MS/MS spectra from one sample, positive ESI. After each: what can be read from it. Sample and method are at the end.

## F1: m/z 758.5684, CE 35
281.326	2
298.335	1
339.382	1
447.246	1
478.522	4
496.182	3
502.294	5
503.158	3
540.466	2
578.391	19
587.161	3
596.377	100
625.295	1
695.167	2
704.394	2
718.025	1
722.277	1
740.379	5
Best ion formula, uncertain: C42H81NO8P+. This scan alone may not settle the call. Some main peaks are unassigned, so the spectrum may be mixed. tR 29.8 min.

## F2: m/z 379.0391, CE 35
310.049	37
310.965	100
Likely inorganic or metal-containing ion. This scan alone may not settle the call. tR 27.3 min.

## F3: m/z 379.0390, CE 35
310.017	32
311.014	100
Likely inorganic or metal-containing ion. This scan alone may not settle the call. tR 27.5 min.

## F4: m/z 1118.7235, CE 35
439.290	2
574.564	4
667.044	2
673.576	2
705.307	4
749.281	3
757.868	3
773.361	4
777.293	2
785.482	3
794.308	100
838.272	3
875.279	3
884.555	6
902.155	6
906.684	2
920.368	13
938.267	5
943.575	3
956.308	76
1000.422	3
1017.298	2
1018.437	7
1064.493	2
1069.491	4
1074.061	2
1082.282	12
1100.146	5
Best ion formula, uncertain: C60H96N9O11+. This ion alone may not settle the call. Some main peaks are unassigned, so the spectrum may be mixed. tR 27.7 min.

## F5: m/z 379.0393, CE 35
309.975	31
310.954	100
Likely inorganic or metal-containing ion. This scan alone may not settle the call. tR 27.4 min.

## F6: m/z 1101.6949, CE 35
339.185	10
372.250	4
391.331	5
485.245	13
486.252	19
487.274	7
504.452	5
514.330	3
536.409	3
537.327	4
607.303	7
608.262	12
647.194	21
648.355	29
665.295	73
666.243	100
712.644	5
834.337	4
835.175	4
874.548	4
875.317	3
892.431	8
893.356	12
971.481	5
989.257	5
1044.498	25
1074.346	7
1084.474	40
Tentatively Aureobasidin A, CCC(C)C1NC(=O)C2CCCN2C(=O)C(Cc2ccccc2)N(C)C(=O)C(Cc2ccccc2)NC(=O)C(C(C)C)N(C)C(=O)C(C(C)CC)OC(=O)C(C(C)(C)O)N(C)C(=O)C(CC(C)C)NC(=O)C(C(C)C)N(C)C1=O or a related isomer (C60H92N8O11, [M+H]+). tR 28.3 min.
Peak formulas, by exact mass: 647.194: C32H31N4O11+ | 666.243: C32H36N5O11+

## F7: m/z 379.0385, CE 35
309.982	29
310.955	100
Likely inorganic or metal-containing ion. This scan alone may not settle the call. tR 27.5 min.

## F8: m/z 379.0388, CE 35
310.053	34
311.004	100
Likely inorganic or metal-containing ion. This scan alone may not settle the call. tR 27.4 min.

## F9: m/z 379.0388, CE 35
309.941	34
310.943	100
Likely inorganic or metal-containing ion. This scan alone may not settle the call. tR 27.7 min.

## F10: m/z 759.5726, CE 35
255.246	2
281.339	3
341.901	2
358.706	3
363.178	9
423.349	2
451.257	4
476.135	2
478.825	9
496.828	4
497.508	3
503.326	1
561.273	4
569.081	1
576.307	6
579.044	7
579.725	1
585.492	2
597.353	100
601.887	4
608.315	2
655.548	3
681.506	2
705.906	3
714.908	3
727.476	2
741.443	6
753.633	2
Best ion formula, uncertain: C42H81NO8P+. The selected precursor is its M+1 isotope peak. tR 29.7 min.

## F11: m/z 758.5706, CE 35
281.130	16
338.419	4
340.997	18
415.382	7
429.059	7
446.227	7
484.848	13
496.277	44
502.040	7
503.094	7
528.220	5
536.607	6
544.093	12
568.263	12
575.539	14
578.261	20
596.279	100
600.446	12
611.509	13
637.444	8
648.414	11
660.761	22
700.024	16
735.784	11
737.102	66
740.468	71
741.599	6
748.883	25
Best ion formula, uncertain: C42H81NO8P+. Some main peaks are unassigned, so the spectrum may be mixed. tR 28.1 min.

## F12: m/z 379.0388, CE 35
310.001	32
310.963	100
Likely inorganic or metal-containing ion. This scan alone may not settle the call. tR 27.4 min.

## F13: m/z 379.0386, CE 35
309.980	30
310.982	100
Likely inorganic or metal-containing ion. This scan alone may not settle the call. tR 27.3 min.

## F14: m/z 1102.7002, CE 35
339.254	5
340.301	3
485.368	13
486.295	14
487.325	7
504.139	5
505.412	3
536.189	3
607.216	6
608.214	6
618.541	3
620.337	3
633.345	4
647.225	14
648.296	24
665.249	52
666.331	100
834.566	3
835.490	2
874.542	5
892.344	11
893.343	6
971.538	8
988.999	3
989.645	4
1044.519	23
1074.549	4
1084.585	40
Tentatively Aureobasidin A, CCC(C)C1NC(=O)C2CCCN2C(=O)C(Cc2ccccc2)N(C)C(=O)C(Cc2ccccc2)NC(=O)C(C(C)C)N(C)C(=O)C(C(C)CC)OC(=O)C(C(C)(C)O)N(C)C(=O)C(CC(C)C)NC(=O)C(C(C)C)N(C)C1=O or a related isomer (C60H92N8O11, [M+H]+). The selected precursor is its M+1 isotope peak. tR 27.6 min.

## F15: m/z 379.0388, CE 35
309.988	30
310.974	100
Likely inorganic or metal-containing ion. This scan alone may not settle the call. tR 27.6 min.

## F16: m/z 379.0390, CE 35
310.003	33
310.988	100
Likely inorganic or metal-containing ion. This scan alone may not settle the call. tR 27.6 min.

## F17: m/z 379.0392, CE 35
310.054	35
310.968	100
Likely inorganic or metal-containing ion. This scan alone may not settle the call. tR 27.7 min.

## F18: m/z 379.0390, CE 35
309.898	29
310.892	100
Likely inorganic or metal-containing ion. tR 27.5 min.

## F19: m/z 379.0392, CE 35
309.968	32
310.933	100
Likely inorganic or metal-containing ion. This scan alone may not settle the call. tR 27.6 min.

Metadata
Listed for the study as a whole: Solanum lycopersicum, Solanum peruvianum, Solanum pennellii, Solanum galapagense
Mass spectrometer: LTQ-FT (Thermo Fisher Scientific)
Run details: organism: Solanum pimpinellifolium; cultivar: LA1589; tissue: fruit
Title: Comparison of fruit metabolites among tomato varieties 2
